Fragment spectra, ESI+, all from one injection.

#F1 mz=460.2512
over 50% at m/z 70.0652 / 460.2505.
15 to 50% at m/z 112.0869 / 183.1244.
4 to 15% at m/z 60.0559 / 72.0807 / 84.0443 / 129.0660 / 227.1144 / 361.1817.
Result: Tentative composition C18H34N7O7+. Confidence 0.66. It comes off at 1.1 min.
Annotated peaks: 460.2505 C18H34N7O7+ precursor | 361.1817 C13H25N6O6+ loss of C5H9NO | 227.1144 C9H15N4O3+ | 183.1244 C8H15N4O+ | 129.0660 C5H9N2O2+ | 112.0869 C5H10N3+ | 84.0443 C4H6NO+ | 72.0807 C4H10N+ | 70.0652 C4H8N+

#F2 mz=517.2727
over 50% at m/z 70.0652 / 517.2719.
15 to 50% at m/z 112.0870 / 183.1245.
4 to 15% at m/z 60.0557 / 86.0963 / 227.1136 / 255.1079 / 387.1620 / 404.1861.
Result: Low-mass fragments fit 112.0870 C5H10N3+, 86.0963 C5H12N+, 70.0652 C4H8N+. Possible markers: 86.0963 (leucine or isoleucine immonium), 70.0652 (proline immonium). Tentative formulas, best first: C19H41N4O12+ 0.43. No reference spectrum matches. It comes off at 1.6 min.

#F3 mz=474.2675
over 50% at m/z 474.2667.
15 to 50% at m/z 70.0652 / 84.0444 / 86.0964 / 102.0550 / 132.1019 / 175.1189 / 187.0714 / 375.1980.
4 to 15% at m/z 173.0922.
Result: Low-mass fragments fit 173.0922 C7H13N2O3+, 132.1019 C6H14NO2+, 102.0550 C4H8NO2+, 86.0964 C5H12N+, 84.0444 C4H6NO+, 70.0652 C4H8N+. Possible markers: 86.0964 (leucine or isoleucine immonium), 84.0444 (glutamate or glutamine fragment), 70.0652 (proline immonium). Formula: undetermined. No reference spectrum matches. It comes off at 1.1 min.

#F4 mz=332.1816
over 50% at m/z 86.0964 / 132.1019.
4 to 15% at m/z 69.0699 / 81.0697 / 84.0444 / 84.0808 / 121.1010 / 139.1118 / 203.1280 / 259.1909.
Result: Likely formula C14H25N3O6 ([M+H]+, ion C14H26N3O6+). This scan alone may not settle the call. Confidence 0.76. It comes off at 1.1 min.
Annotated peaks: 203.1280 C10H19O4+ loss of C4H7N3O2 | 139.1118 C9H15O+ loss of C5H11N3O5 | 132.1019 C6H14NO2+ | 121.1010 C9H13+ | 86.0964 C5H12N+ | 84.0808 C5H10N+ | 84.0444 C4H6NO+ | 81.0697 C6H9+ | 69.0699 C5H9+

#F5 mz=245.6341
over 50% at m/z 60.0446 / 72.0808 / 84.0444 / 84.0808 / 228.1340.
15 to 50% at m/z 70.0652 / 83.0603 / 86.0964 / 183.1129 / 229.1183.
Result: Formula: undetermined. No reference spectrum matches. It comes off at 1.1 min.

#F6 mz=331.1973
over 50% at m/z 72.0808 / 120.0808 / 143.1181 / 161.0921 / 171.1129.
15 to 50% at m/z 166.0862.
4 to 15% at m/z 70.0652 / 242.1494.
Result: Tentative composition C14H27N4O5+. Confidence 0.54. It comes off at 1.7 min.
Annotated peaks: 242.1494 C11H20N3O3+ loss of C3H7NO2 | 171.1129 C8H15N2O2+ loss of C6H12N2O3 | 166.0862 C9H12NO2+ loss of C5H15N3O3 | 161.0921 C6H13N2O3+ loss of C8H14N2O2 | 143.1181 C7H15N2O+ loss of C7H12N2O4 | 120.0808 C8H10N+ | 72.0808 C4H10N+ | 70.0652 C4H8N+

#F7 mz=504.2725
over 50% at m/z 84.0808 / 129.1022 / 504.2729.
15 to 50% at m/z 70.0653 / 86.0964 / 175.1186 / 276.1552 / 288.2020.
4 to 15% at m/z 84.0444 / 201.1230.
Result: Low-mass fragments fit 129.1022 C6H13N2O+, 86.0964 C5H12N+, 84.0808 C5H10N+, 84.0444 C4H6NO+, 70.0653 C4H8N+. Possible markers: 86.0964 (leucine or isoleucine immonium), 84.0808 (lysine or pipecolate immonium), 70.0653 (proline immonium). Formula: undetermined. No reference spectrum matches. It comes off at 1.4 min.

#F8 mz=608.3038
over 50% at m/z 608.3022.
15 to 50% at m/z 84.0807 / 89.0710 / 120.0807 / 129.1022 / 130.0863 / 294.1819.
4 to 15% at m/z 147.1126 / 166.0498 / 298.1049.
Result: [M+H]+ of C27H41N7O9; probably CC(N)C(=O)NC(CCC(N)=O)C(=O)NC(CC(=O)O)C(=O)NC(Cc1ccccc1)C(=O)NC(CCCCN)C(=O)O or a near isomer. Confidence 0.73. It comes off at 1.7 min.
Possible structures for C27H41N7O9 [M+H]+ (probability): CC(N)C(=O)NC(CCC(N)=O)C(=O)NC(CC(=O)O)C(=O)NC(Cc1ccccc1)C(=O)NC(CCCCN)C(=O)O 0.73 | none of these 0.27
Annotated peaks: 608.3022 C27H42N7O9+ precursor | 298.1049 C13H12N7O2+ | 294.1819 C15H24N3O3+ | 166.0498 C8H8NO3+ | 147.1126 C6H15N2O2+ | 130.0863 C6H12NO2+ | 129.1022 C6H13N2O+ | 120.0807 C8H10N+ | 89.0710 C3H9N2O+ | 84.0807 C5H10N+

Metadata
Sample origin: Homo sapiens
MS platform: Q Exactive
This injection: treatment: after Trikafta; clinical group: cystic fibrosis
Study: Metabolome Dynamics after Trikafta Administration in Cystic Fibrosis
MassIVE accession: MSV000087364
